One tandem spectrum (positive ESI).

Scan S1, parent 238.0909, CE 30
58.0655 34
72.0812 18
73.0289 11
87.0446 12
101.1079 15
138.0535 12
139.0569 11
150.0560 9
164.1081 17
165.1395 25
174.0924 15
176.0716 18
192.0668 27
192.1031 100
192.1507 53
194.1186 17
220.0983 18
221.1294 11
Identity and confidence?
By mass alone: 164.1081 C10H14NO+, 87.0446 C4H7O2+, 73.0289 C3H5O2+, 72.0812 C4H10N+, 58.0655 C3H8N+. No formula scored well. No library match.

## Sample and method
Mass spectrometer: Thermo Orbitrap Exploris 480
Study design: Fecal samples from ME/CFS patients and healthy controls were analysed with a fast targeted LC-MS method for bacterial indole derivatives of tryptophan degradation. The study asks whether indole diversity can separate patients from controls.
Clinical group: ME/CFS patient
Extract: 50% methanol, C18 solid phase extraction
Material: feces
This injection: condition: MECFS; chromatography: Reversed phase; CORTECS UPLC T3 (50 x 2.1mm, 1.6um)
Project: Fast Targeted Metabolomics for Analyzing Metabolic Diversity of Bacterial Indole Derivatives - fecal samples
